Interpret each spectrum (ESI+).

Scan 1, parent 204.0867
84.0445,23 (C4H6NO+)|84.0809,24 (C5H10N+)|86.0601,32 (C4H8NO+)|86.0965,59 (C5H12N+)|88.0393,15 (C3H6NO2+)|98.0600,14 (C5H8NO+)|102.0549,16 (C4H8NO2+)|126.0550,12 (C6H8NO2+ (C2H6O3 lost))|130.0499,51 (C5H8NO3+ (C3H6O2 lost))|140.0704,40 (C7H10NO2+ (CH2O2 + H2O lost))|144.0655,21 (C6H10NO3+ (C2H4O2 lost))|144.1019,12|148.0603,19 (C5H10NO4+ (C3H4O lost))|158.1176,100|160.0427,15|168.0655,21 (C8H10NO3+ (2 H2O lost))|186.0761,16 (C8H12NO4+ (H2O lost))|186.1486,12
Assignment: Likely formula C8H13NO5 ([M+H]+, ion C8H14NO5+). Retention 0.5 min.
Candidates for C8H13NO5 [M+H]+, with the chance of each: 0.24 2-(propanoylamino)pentanedioic acid, CCC(=O)NC(CCC(=O)O)C(=O)O; 0.76 not listed

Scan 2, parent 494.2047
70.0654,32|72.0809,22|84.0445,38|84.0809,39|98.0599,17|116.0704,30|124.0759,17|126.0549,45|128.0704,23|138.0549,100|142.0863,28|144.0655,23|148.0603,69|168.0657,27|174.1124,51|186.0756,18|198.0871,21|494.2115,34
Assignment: By mass alone: 144.0655 C6H10NO3+, 116.0704 C5H10NO2+, 84.0809 C5H10N+, 84.0445 C4H6NO+, 72.0809 C4H10N+, 70.0654 C4H8N+. Possible markers: 84.0809 (lysine or pipecolate immonium), 84.0445 (glutamate or glutamine fragment), 70.0654 (proline immonium). No confident formula. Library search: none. Retention 0.5 min.

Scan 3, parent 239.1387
58.0656,54 (C3H8N+)|72.0811,7 (C4H10N+)|84.0809,9 (C5H10N+)|87.0441,5 (C4H7O2+)|101.0598,3|101.1074,4|102.0913,100 (C5H12NO+)|103.0946,5|136.0757,5 (C8H10NO+)|139.0864,4 (C7H11N2O+)|140.0341,6 (C6H6NO3+ (C6H13N lost))|150.0550,14 (C8H8NO2+ (C4H11NO lost))|176.0705,5 (C10H10NO2+ (C2H9NO lost))|192.0878,5|194.0810,8 (C10H12NO3+ (C2H7N lost))|222.0752,4|223.1075,3|239.1384,30 (C12H19N2O3+ (precursor))
Assignment: The ion is C12H19N2O3+. This scan alone may not settle the call. Retention 0.5 min.

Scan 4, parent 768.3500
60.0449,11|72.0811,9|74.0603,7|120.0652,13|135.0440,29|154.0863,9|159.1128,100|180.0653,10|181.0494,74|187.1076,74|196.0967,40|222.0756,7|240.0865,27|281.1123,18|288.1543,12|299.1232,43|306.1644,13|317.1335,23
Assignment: By mass alone: 120.0652 C4H10NO3+, 74.0603 C3H8NO+, 72.0811 C4H10N+, 60.0449 C2H6NO+. No confident formula. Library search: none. Retention 0.5 min.

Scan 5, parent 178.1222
55.0548,2|56.9652,2|58.0656,22 (C3H8N+)|70.0654,3 (C4H8N+)|72.0810,2|84.0809,8 (C5H10N+ (C6H6O lost))|86.0966,3 (C5H12N+ (C6H4O lost))|91.0542,13 (C7H7+ (C4H9NO lost))|118.0321,4|119.0491,48 (C8H7O+ (C3H9N lost))|120.0524,5|128.9506,3|132.0808,2 (C9H10N+ (C2H6O lost))|146.9615,2|160.0402,2|160.0757,48|161.0795,8|178.1226,100 (C11H16NO+ (precursor))
Assignment: The ion is C11H16NO+. Retention 0.5 min.
Candidates for C11H16NO [M]+, with the chance of each: 0.22 (2-formylphenyl)methyl-trimethylazanium, C[N+](C)(C)Cc1ccccc1C=O; 0.22 trimethyl(phenacyl)azanium, C[N+](C)(C)CC(=O)c1ccccc1; 0.56 not listed

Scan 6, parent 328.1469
70.0654,100 (C4H8N+)|72.0811,28 (C4H10N+)|84.0809,88 (C5H10N+)|86.0602,20 (C4H8NO+)|86.0966,15 (C5H12N+)|100.0757,41 (C5H10NO+)|110.0713,55 (C5H8N3+)|114.0664,15 (C4H8N3O+)|116.0707,52 (C5H10NO2+)|123.0551,17 (C6H7N2O+)|128.0707,15 (C6H10NO2+)|130.0863,26 (C6H12NO2+)|156.0768,88 (C6H10N3O2+)|166.0861,14 (C9H12NO2+)|185.0915,23 (C8H13N2O3+)|231.1344,16 (C10H19N2O4+ (C2H4NNaO2 lost))|310.1313,24|328.1470,43 (C12H23N3NaO6+ (precursor))
Assignment: Ion formula probably C12H23N3NaO6+. Another ion of the same compound would help confirm this. Retention 0.5 min.

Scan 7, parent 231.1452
72.0810,3|84.0809,12 (C5H10N+)|86.0965,5 (C5H12N+)|114.0662,100 (C4H8N3O+)|115.0697,4|118.0862,4 (C5H12NO2+)|126.0913,25 (C7H12NO+)|128.1069,11 (C7H14NO+)|189.1233,6 (C8H17N2O3+ (CH2N2 lost))|231.1453,18 (C9H19N4O3+ (precursor))
Assignment: Likely formula C9H18N4O3 ([M+H]+, ion C9H19N4O3+). Likely class: Carboxylic acids and derivatives. This scan alone may not settle the call. Retention 0.5 min.
Candidates for C9H18N4O3 [M+H]+, with the chance of each: 0.30 CC(C)C(NC(=O)CN(C)C(=N)N)C(=O)O; 0.06 CC(NC(=N)N)C(=O)NC(C(=O)O)C(C)C (in silico); 0.64 not listed

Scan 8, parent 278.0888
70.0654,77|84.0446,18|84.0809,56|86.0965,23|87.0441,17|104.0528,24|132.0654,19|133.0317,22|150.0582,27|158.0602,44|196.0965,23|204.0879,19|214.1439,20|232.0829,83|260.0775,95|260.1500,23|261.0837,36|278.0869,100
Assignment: Precursor loses H2O to 260.0775, CH2O2 to 232.0829, C2H2O3 to 204.0879. Candidate ion formulas, none certain: C11H20NO3S2+ 0.56. If right, neutral C11H19NO3S2, [M+H]+. If C11H20NO3S2+: peaks explained: 260.0775 C11H18NO2S2+, 232.0829 C10H18NOS2+, 214.1439 C11H20NO3+, 204.0879 C9H18NS2+, 196.0965 C10H14NO3+, 150.0582 C5H12NO2S+, 133.0317 C5H9O2S+, 132.0654 C5H10NO3+, 104.0528 C4H10NS+, 87.0441 C4H7O2+, 86.0965 C5H12N+, 84.0809 C5H10N+, 84.0446 C4H6NO+, 70.0654 C4H8N+. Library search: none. Retention 0.5 min.

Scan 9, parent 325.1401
70.0654,62 (C4H8N+)|72.0811,27 (C4H10N+)|84.0809,99 (C5H10N+)|86.0965,28 (C5H12N+)|110.0713,42|114.0662,30|116.0706,24 (C5H10NO2+)|124.0392,17 (C6H6NO2+)|130.0864,30 (C6H12NO2+)|148.1121,28 (C10H14N+)|156.0767,19|195.1122,27 (C10H15N2O2+)|209.1284,30 (C11H17N2O2+)|211.1075,19 (C10H15N2O3+)|213.1237,20 (C10H17N2O3+)|280.1643,48|307.1289,29 (C15H19N2O5+ (H2O lost))|325.1394,100 (C15H21N2O6+ (precursor))
Assignment: Likely formula C15H20N2O6 ([M+H]+, ion C15H21N2O6+). This scan alone may not settle the call. Retention 0.5 min.

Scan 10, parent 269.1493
55.0547,6 (C4H7+)|69.0451,17 (C3H5N2+)|70.0655,14 (C4H8N+)|84.0809,14 (C5H10N+)|87.0441,5 (C4H7O2+)|101.0598,12 (C5H9O2+)|110.0713,5|114.0663,5|116.0706,10 (C5H10NO2+)|134.0598,5 (C8H8NO+)|152.0705,25 (C8H10NO2+)|154.0432,6|155.0451,6 (C6H7N2O3+)|169.0972,23 (C8H13N2O2+)|199.1075,5 (C9H15N2O3+ (C4H6O lost))|251.1026,6|252.0858,5|269.1493,100 (C13H21N2O4+ (precursor))
Assignment: Ion formula probably C13H21N2O4+. This spectrum alone may not be enough to confirm it. Retention 0.5 min.

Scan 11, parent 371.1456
70.0655,37 (C4H8N+)|84.0445,14 (C4H6NO+)|84.0809,46 (C5H10N+)|97.0285,26 (C5H5O2+)|110.0713,12|114.0662,39|116.0706,66 (C5H10NO2+)|128.0705,21 (C6H10NO2+)|130.0865,14 (C6H12NO2+)|136.0758,15 (C8H10NO+)|164.0707,58 (C9H10NO2+)|182.0810,21 (C9H12NO3+)|192.0655,45 (C10H10NO3+)|209.0917,12 (C10H13N2O3+)|227.1027,100 (C10H15N2O4+)|228.1064,10|335.1241,17 (C16H19N2O6+ (2 H2O lost))|353.1349,12 (C16H21N2O7+ (H2O lost))
Assignment: Ion formula probably C16H23N2O8+. Retention 0.5 min.

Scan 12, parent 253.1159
70.0654,11 (C4H8N+)|72.0810,7 (C4H10N+)|84.0809,21 (C5H10N+)|87.0441,10 (C4H7O2+)|101.0598,8 (C5H9O2+)|110.0713,6|121.0648,7 (C8H9O+)|137.0457,19|138.0184,22 (C6H4NO3+)|153.1019,8 (C8H13N2O+)|162.0913,6 (C10H12NO+ (H6NNaO3 lost))|165.1000,23 (C7H14N2NaO+ (C3H4O3 lost))|166.0847,10 (C7H13NNaO2+ (C3H5NO2 lost))|167.0811,7 (C8H11N2O2+ (C2H7NaO2 lost))|208.0965,8|234.1250,9|236.0920,11|253.1169,100 (C10H18N2NaO4+ (precursor))
Assignment: Ion formula probably C10H18N2NaO4+. This scan alone may not settle the call. Retention 0.6 min.
Candidates for C10H18N2O4 [M+Na]+, with the chance of each: 0.28 N,N'-Diacetyl-lysine, CC(=O)NCCCCC(NC(C)=O)C(=O)O; 0.72 not listed

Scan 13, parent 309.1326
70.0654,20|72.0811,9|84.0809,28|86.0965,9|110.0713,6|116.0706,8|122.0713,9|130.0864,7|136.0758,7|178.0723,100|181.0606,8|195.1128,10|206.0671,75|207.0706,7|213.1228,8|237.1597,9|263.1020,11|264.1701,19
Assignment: By mass alone: 116.0706 C5H10NO2+, 86.0965 C5H12N+, 84.0809 C5H10N+, 72.0811 C4H10N+, 70.0654 C4H8N+. Possible markers: 84.0809 (lysine or pipecolate immonium), 70.0654 (proline immonium). No confident formula. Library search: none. Retention 0.6 min.

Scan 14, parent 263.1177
70.0654,9 (C4H8N+)|72.0811,3|84.0809,9 (C5H10N+)|86.0602,3|114.0662,100 (C4H8N3O+)|115.0698,4|116.0706,3|127.0867,3|150.0583,5 (C5H12NO2S+)|218.0918,4|246.1232,10
Assignment: [M+H]+ of C9H18N4O3S; probably CSCCC(NC(=O)CN(C)C(=N)N)C(=O)O or a near isomer. Retention 0.6 min.
Candidates for C9H18N4O3S [M+H]+, with the chance of each: 0.73 CSCCC(NC(=O)CN(C)C(=N)N)C(=O)O; 0.27 not listed

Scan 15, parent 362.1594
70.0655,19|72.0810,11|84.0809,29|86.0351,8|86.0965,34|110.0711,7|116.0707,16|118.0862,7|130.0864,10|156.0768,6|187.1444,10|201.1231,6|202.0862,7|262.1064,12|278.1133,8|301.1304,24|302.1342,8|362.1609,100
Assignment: By mass alone: 118.0862 C5H12NO2+, 116.0707 C5H10NO2+, 86.0965 C5H12N+, 84.0809 C5H10N+, 72.0810 C4H10N+, 70.0655 C4H8N+. Possible markers: 86.0965 (leucine or isoleucine immonium), 84.0809 (lysine or pipecolate immonium), 70.0655 (proline immonium). No confident formula. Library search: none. Retention 0.6 min.

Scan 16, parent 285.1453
70.0654,76 (C4H8N+)|72.0811,23 (C4H10N+)|84.0809,66 (C5H10N+)|98.0601,100 (C5H8NO+)|110.0712,25|116.0706,43 (C5H10NO2+)|118.0863,21 (C5H12NO2+)|168.0655,25 (C8H10NO3+)|180.0654,41 (C9H10NO3+)|182.0811,32 (C9H12NO3+)|208.0605,80 (C10H10NO4+ (C3H11NO lost))|210.0880,22 (C11H14O4+•)|222.0759,31 (C11H12NO4+ (C2H9NO lost))|225.0872,36 (C10H13N2O4+ (C3H8O lost))|232.0605,29|235.1076,21 (C12H15N2O3+ (CH6O2 lost))|250.0706,56|285.1453,75 (C13H21N2O5+ (precursor))
Assignment: Ion formula probably C13H21N2O5+. This scan alone may not settle the call. Retention 0.6 min.

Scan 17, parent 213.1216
70.0654,25 (C4H8N+)|84.0809,56 (C5H10N+)|87.0442,19 (C4H7O2+)|110.0601,16 (C6H8NO+)|126.0549,23 (C6H8NO2+ (C4H9NO lost))|126.0914,17 (C7H12NO+ (C3H5NO2 lost))|140.0704,15 (C7H10NO2+ (C3H7NO lost))|154.0863,16 (C8H12NO2+ (C2H5NO lost))|166.0498,17|167.0812,13 (C8H11N2O2+ (C2H6O lost))|167.1292,100|168.0653,22 (C8H10NO3+ (C2H7N lost))|177.1023,59 (C10H13N2O+ (2 H2O lost))|194.1538,13|195.1126,91 (C10H15N2O2+ (H2O lost))|196.0603,21|196.0961,22 (C10H14NO3+ (NH3 lost))|213.1211,45 (C10H17N2O3+ (precursor))
Assignment: Likely formula C10H16N2O3 ([M+H]+, ion C10H17N2O3+). This scan alone may not settle the call. Retention 0.6 min.
Candidates for C10H16N2O3 [M+H]+, with the chance of each: 0.11 OCCc1cnc(CCO)c(CCO)n1 (in silico); 0.89 not listed

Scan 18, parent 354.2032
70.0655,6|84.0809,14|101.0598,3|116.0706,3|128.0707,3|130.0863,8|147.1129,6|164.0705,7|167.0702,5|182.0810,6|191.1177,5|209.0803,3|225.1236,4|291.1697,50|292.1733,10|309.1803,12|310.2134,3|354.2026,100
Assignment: Precursor loses CH3NO to 309.1803. By mass alone: 116.0706 C5H10NO2+, 84.0809 C5H10N+, 70.0655 C4H8N+. Possible markers: 84.0809 (lysine or pipecolate immonium). Candidate ion formulas, none certain: C17H28N3O5+ 0.50. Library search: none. Retention 0.6 min.

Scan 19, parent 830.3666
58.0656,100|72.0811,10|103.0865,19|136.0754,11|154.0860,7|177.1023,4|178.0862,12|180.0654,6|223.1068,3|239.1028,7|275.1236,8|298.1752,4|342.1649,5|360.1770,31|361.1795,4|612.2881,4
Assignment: By mass alone: 103.0865 C4H11N2O+, 72.0811 C4H10N+, 58.0656 C3H8N+. No confident formula. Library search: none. Retention 0.6 min.

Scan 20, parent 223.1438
55.0547,19 (C4H7+)|58.0656,6 (C3H8N+)|83.0493,11 (C5H7O+)|84.0809,11 (C5H10N+)|87.0441,25 (C4H7O2+)|90.0549,6 (C3H8NO2+)|93.0699,6 (C7H9+)|101.0597,42 (C5H9O2+)|108.0444,36 (C6H6NO+)|120.0807,13 (C8H10N+)|123.0916,60 (C7H11N2+)|132.0808,9 (C9H10N+ (C3H9NO2 lost))|137.1072,20 (C8H13N2+ (C4H6O2 lost))|165.0547,10|178.0500,22|178.0860,24 (C10H12NO2+ (C2H7N lost))|206.0447,11|223.1441,100 (C12H19N2O2+ (precursor))
Assignment: Ion formula probably C12H19N2O2+. Retention 0.6 min.

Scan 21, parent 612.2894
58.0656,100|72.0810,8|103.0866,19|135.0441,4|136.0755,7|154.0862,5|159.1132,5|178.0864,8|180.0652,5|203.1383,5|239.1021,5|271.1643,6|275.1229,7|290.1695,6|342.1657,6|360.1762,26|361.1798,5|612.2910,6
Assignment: By mass alone: 103.0866 C4H11N2O+, 72.0810 C4H10N+, 58.0656 C3H8N+. No confident formula. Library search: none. Retention 0.6 min.

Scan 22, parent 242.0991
70.0655,5 (C4H8N+)|84.0445,2 (C4H6NO+)|84.0809,9 (C5H10N+)|86.0965,5 (C5H12N+)|101.0233,2 (C4H5O3+)|112.0369,10 (C3H7NNaO2+)|141.1022,5|153.0523,9 (C6H10NaO3+ (C3H7NO2 lost))|165.0910,4|167.0337,3|178.0858,3|197.1285,4|197.1648,3|210.0875,6|224.0904,16 (C9H15NNaO4+ (H2O lost))|225.1598,16|226.1633,2|242.0994,100 (C9H17NNaO5+ (precursor))
Assignment: Likely formula C9H17NO5 ([M+Na]+, ion C9H17NNaO5+). Retention 0.6 min.
Candidates for C9H17NO5 [M+Na]+, with the chance of each: 0.27 pantothenic acid, CC(C)(CO)C(O)C(=O)NCCC(=O)O; 0.73 not listed

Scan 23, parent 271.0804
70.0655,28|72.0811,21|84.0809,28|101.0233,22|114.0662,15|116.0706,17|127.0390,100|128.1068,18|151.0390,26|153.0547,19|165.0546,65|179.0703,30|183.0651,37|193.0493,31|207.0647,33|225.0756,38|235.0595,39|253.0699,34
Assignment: Precursor loses H2O to 253.0699, 2 H2O to 235.0595, CH2O2 to 225.0756, CH2O2 + H2O to 207.0647. By mass alone: 116.0706 C5H10NO2+, 101.0233 C4H5O3+, 84.0809 C5H10N+, 70.0655 C4H8N+. Possible markers: 84.0809 (lysine or pipecolate immonium), 70.0655 (proline immonium). No confident formula. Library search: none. Retention 0.6 min.

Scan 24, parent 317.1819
58.0656,8 (C3H8N+)|70.0654,10 (C4H8N+)|71.0495,7 (C4H7O+)|72.0811,6 (C4H10N+)|84.0445,6 (C4H6NO+)|84.0809,16 (C5H10N+)|86.0965,100 (C5H12N+)|114.0662,8 (C4H8N3O+)|116.0706,8 (C5H10NO2+)|130.0863,10 (C6H12NO2+)|145.0857,6|146.0811,26 (C6H12NO3+)|159.0766,6 (C6H11N2O3+)|188.1029,99 (C7H14N3O3+)|189.1058,8|189.1233,15 (C8H17N2O3+)|201.0328,7|243.1342,6 (C11H19N2O4+ (C2H6N2O lost))
Assignment: Likely formula C13H24N4O5 ([M+H]+, ion C13H25N4O5+). This scan alone may not settle the call. Retention 0.6 min.

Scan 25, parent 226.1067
55.0548,5 (C4H7+)|70.0655,9 (C4H8N+)|82.0653,8 (C5H8N+)|84.0809,7 (C5H10N+)|101.0597,6 (C5H9O2+)|116.0706,6 (C5H10NO2+)|125.0711,5|126.0549,16 (C6H8NO2+)|127.0389,5 (C6H7O3+ (C5H9NO lost))|149.0708,5|166.0860,5 (C9H12NO2+ (C2H4O2 lost))|180.0651,5 (C9H10NO3+ (C2H6O lost))|181.0972,5|182.0812,5 (C9H12NO3+ (C2H4O lost))|191.0818,5|208.0956,10 (C11H14NO3+ (H2O lost))|209.0919,11|226.1072,100 (C11H16NO4+ (precursor))
Assignment: Likely formula C11H15NO4 ([M+H]+, ion C11H16NO4+). Retention 0.7 min.

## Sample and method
Sample origin: Mus musculus
MS platform: Q Exactive
Study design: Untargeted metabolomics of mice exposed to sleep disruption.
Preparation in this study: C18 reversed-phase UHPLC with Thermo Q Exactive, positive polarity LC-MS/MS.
This injection: treatment: sleep disruption (group not specified); method: C18 reversed-phase UHPLC, positive mode, Q Exactive; strain: C57BL/6N
Data set: ONR MouseStudy
